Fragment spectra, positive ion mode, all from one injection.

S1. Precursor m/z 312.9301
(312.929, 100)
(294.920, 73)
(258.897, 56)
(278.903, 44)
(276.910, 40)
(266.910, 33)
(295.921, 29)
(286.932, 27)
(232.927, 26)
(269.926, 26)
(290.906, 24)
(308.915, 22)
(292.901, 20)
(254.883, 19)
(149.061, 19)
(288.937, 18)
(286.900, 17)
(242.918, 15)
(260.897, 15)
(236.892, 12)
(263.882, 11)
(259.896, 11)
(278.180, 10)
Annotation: Reads as inorganic or metal-containing ion. This scan alone may not settle the call. Elutes at 1.8 min.

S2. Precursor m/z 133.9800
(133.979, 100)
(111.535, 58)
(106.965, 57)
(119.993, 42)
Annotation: Reads as inorganic or metal-containing ion. This scan alone may not settle the call. Elutes at 1.8 min.

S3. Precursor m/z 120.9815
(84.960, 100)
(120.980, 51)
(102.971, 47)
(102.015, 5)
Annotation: Reads as inorganic or metal-containing ion. This scan alone may not settle the call. Elutes at 1.9 min.

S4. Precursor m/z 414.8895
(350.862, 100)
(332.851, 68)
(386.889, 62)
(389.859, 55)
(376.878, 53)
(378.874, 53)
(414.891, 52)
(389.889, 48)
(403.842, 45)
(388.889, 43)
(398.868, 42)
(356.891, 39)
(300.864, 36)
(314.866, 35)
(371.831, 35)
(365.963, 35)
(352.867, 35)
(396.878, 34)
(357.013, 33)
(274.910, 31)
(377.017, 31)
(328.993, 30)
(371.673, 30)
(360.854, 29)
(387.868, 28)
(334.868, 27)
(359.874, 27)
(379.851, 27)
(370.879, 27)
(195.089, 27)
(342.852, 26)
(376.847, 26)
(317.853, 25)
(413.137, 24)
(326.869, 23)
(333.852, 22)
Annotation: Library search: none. Formula: undetermined. Mass differences fit H2O to 396.878, H2O + NH3 to 379.851. Elutes at 1.7 min.

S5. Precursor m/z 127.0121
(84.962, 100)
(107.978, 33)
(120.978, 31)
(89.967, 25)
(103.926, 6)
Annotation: Reads as inorganic or metal-containing ion. Elutes at 1.7 min.

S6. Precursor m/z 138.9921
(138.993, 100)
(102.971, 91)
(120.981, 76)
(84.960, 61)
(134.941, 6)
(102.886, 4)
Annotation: Reads as calcium adduct ion (CaCH7O5+). Elutes at 1.7 min.

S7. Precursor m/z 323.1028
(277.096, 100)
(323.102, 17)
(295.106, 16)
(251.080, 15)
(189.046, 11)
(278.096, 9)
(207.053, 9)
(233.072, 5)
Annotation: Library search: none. Candidate ion formulas, none certain: C18H15N2O4+ (70% of fragment height). Top candidate: [M+H]+ of C18H14N2O4. If C18H15N2O4+: fragment formulas: 295.106 C17H15N2O3+, 277.096 C17H13N2O2+, 251.080 C15H11N2O2+, 233.072 C15H9N2O+. Mass differences fit CO to 295.106, CH2O2 to 277.096. Elutes at 1.8 min.

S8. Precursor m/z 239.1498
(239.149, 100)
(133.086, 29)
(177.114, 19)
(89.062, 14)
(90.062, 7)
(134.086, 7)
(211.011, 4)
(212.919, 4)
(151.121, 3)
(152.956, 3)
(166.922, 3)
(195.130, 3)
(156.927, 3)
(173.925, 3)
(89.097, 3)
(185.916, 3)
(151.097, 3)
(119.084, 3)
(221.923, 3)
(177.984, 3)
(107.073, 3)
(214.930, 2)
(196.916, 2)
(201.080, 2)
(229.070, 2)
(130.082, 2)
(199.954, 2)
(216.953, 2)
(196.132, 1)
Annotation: Likely pentaethylene glycol, OCCOCCOCCOCCOCCO or a close isomer (C10H22O6, [M+H]+). Elutes at 1.8 min.

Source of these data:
Organism or sample type: Homo sapiens
Acquired on: maXis
Sample: material: facial skin swab; extract: ethanol-water 1:1; method: C18 reverse phase, ESI positive, maXis; clinical group: healthy
Data set: Shiseido skin samples
